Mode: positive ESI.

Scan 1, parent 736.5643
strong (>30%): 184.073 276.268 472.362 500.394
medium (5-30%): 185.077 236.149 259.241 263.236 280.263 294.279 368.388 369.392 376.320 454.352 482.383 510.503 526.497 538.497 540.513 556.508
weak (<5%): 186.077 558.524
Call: Ranked ion formulas (unconfirmed): C43H79NO6P+ (92% of fragment height). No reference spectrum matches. It comes off at 1199 s.

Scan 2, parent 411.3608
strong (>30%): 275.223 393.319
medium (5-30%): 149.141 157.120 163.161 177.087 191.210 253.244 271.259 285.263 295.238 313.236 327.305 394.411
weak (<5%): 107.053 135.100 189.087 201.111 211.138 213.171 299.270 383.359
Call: Best ion formula, uncertain: C29H47O+. This scan alone may not settle the call. Much of the strong signal is not assigned to this ion. It comes off at 1201 s.

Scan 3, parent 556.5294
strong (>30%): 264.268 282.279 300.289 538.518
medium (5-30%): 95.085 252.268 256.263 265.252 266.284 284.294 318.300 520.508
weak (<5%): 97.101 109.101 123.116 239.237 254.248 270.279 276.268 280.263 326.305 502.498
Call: Probably Cer 34:0;O3, C34H69NO4, as [M+H]+. It comes off at 1201 s.
Peak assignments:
  538.518 C34H68NO3+ loss of H2O
  520.508 C34H66NO2+ loss of 2 H2O
  318.300 C18H40NO3+
  300.289 C18H38NO2+
  284.294 C18H38NO+
  282.279 C18H36NO+
  266.284 C18H36N+
  265.252 C18H33O+
  264.268 C18H34N+
  256.263 C16H34NO+
  252.268 C17H34N+
  109.101 C8H13+
  95.085 C7H11+

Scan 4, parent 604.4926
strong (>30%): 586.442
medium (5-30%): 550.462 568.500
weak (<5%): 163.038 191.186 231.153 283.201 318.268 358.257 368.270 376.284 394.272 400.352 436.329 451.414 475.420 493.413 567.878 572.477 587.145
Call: Ion formula C37H66NO5+; adduct and structure open. This scan alone may not settle the call. Much of the strong signal is not assigned to this ion. It comes off at 1203 s.

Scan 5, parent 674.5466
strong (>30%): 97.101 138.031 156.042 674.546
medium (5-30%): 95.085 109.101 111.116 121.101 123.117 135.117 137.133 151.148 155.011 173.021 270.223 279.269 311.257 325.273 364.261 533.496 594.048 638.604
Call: Likely formula C38H76NO6P ([M+H]+, ion C38H77NO6P+). It comes off at 1214 s.
Peak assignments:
  674.546 precursor
  364.261 C18H39NO4P+
  325.273 C20H37O3+
  311.257 C19H35O3+
  279.269 C19H35O+
  173.021 C3H10O6P+
  156.042 C3H11NO4P+
  151.148 C11H19+
  138.031 C3H9NO3P+
  137.133 C10H17+
  135.117 C10H15+
  123.117 C9H15+
  121.101 C9H13+
  111.116 C8H15+
  109.101 C8H13+
  97.101 C7H13+
  95.085 C7H11+

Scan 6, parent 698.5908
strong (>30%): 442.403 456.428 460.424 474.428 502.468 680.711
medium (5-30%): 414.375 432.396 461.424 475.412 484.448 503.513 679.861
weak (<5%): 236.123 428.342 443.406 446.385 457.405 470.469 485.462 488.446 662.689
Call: Ion formula C41H80NO7+; adduct and structure open. This scan alone may not settle the call. It comes off at 1218 s.

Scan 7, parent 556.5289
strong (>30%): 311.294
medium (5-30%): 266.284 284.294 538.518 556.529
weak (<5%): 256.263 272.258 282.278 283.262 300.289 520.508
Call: Likely formula C34H69NO4 ([M+H]+, ion C34H70NO4+). Likely class: Sphingolipids. It comes off at 1218 s.
Peak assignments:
  556.529 precursor
  538.518 C34H68NO3+ loss of H2O
  311.294 C20H39O2+
  284.294 C18H38NO+
  266.284 C18H36N+

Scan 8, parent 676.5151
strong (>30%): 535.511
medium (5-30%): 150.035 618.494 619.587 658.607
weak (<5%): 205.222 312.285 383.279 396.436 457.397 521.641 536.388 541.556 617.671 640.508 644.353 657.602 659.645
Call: Reads as inorganic or metal-containing ion. This scan alone may not settle the call. It comes off at 1219 s.

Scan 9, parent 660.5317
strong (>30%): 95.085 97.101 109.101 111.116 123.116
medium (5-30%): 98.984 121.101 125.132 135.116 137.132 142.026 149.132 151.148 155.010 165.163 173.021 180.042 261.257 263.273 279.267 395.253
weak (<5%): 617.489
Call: Best ion formula, uncertain: C37H75NO6P+. Likely class: Glycerophospholipids. It comes off at 1222 s.
Peak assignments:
  617.489 C35H70O6P+ loss of C2H5N
  395.253 C19H40O6P+
  279.267 C19H35O+
  263.273 C19H35+
  261.257 C19H33+
  180.042 C5H11NO4P+
  173.021 C3H10O6P+
  165.163 C12H21+
  155.010 C3H8O5P+
  151.148 C11H19+
  149.132 C11H17+
  142.026 C2H9NO4P+
  137.132 C10H17+
  135.116 C10H15+
  125.132 C9H17+
  123.116 C9H15+
  121.101 C9H13+
  111.116 C8H15+
  109.101 C8H13+
  98.984 H4O4P+
  97.101 C7H13+
  95.085 C7H11+

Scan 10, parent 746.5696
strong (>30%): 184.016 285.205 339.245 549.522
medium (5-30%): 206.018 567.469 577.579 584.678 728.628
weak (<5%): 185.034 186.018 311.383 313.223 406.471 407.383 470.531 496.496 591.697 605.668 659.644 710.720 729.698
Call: Best ion formula, uncertain: C41H81NO8P+. This scan alone may not settle the call. It comes off at 1226 s.
Peak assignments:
  549.522 C36H69O3+ loss of C5H12NO5P
  285.205 C16H29O4+
  184.016 C7H7NO3P+

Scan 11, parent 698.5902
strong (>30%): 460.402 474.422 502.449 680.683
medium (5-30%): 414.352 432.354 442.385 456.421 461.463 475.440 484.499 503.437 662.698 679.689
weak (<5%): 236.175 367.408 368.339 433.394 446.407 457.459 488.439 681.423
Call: Ion formula C41H80NO7+; adduct and structure open. This scan alone may not settle the call. It comes off at 1227 s.

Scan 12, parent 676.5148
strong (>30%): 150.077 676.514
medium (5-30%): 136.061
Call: Reads as inorganic or metal-containing ion. This scan alone may not settle the call. It comes off at 1228 s.

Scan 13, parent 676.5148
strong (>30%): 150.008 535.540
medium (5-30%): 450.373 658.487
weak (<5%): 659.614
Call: Reads as inorganic or metal-containing ion. This scan alone may not settle the call. It comes off at 1228 s.

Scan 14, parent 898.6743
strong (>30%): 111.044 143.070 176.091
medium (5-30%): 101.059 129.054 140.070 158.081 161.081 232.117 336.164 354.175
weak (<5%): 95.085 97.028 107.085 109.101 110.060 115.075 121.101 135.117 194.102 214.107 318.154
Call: Small ions: 161.081 C7H13O4+, 158.081 C7H12NO3+, 143.070 C7H11O3+, 140.070 C7H10NO2+, 129.054 C6H9O3+, 111.044 C6H7O2+, 101.059 C5H9O2+. No formula scored well. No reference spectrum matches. It comes off at 1232 s.

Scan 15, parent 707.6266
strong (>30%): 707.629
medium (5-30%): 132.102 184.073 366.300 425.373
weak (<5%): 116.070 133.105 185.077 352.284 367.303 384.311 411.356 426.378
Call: Ranked ion formulas (unconfirmed): C43H83N2O5+ (82% of fragment height). If C43H83N2O5+: fragments: 425.373 C25H49N2O3+, 384.311 C22H42NO4+, 366.300 C22H40NO3+, 352.284 C21H38NO3+, 132.102 C6H14NO2+, 116.070 C5H10NO2+. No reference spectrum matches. It comes off at 1238 s.

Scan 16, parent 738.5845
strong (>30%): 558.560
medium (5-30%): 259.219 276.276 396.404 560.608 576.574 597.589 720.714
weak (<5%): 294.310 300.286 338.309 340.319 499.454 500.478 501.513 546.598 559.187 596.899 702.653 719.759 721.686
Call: Likely formula C43H79NO8 ([M+H]+, ion C43H80NO8+). Likely class: Sphingolipids. This scan alone may not settle the call. It comes off at 1238 s.
Peak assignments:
  558.560 C38H72NO+ loss of C5H8O7

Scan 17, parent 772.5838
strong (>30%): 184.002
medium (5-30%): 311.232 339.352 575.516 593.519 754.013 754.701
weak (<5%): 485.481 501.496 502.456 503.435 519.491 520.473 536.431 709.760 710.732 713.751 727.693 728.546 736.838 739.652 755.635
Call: Best ion formula, uncertain: C43H83NO8P+. This scan alone may not settle the call. It comes off at 1239 s.

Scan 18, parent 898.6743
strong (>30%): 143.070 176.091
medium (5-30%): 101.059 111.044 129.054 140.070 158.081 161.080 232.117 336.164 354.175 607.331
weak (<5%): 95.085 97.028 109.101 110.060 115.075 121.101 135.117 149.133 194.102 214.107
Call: Small ions: 161.080 C7H13O4+, 158.081 C7H12NO3+, 143.070 C7H11O3+, 140.070 C7H10NO2+, 129.054 C6H9O3+, 111.044 C6H7O2+, 101.059 C5H9O2+. No formula scored well. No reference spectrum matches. It comes off at 1241 s.

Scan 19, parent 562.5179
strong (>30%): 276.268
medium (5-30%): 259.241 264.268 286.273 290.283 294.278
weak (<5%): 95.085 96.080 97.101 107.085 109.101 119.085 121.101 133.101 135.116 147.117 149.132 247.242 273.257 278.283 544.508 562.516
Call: A weak lead: Cer 36:3;O2, C36H67NO3, [M+H]+. It comes off at 1242 s.
Peak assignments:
  562.516 precursor
  544.508 C36H66NO2+ loss of H2O
  294.278 C19H36NO+
  290.283 C20H36N+
  286.273 C17H36NO2+
  278.283 C19H36N+
  276.268 C19H34N+
  264.268 C18H34N+
  259.241 C19H31+

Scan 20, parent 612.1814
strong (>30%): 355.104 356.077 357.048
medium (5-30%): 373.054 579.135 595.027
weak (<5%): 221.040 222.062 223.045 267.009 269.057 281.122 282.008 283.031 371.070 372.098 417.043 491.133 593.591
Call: Reads as siloxane background ion. This scan alone may not settle the call. It comes off at 1247 s.

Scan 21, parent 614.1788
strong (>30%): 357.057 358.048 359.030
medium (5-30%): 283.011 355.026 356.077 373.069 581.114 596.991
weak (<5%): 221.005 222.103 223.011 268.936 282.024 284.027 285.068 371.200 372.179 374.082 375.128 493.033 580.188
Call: Ranked ion formulas (unconfirmed): C29H32N3O10S+ (88% of fragment height). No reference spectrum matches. It comes off at 1249 s.

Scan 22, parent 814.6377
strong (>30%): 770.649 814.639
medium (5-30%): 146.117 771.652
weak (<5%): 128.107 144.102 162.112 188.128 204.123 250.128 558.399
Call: Neutral losses: CO2 to 770.649. Small ions: 162.112 C7H16NO3+, 146.117 C7H16NO2+. No formula scored well. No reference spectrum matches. It comes off at 1249 s.

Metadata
Source given for the study: soil microbial community
Mass spectrometer: LTQ Orbitrap Velos Pro
Sample: method: LC-MS/MS positive mode, reversed-phase lipidomics; time: 180 min after wet-up; treatment: rewetting with water to 19% gravimetric water; material: arid grassland soil
Project: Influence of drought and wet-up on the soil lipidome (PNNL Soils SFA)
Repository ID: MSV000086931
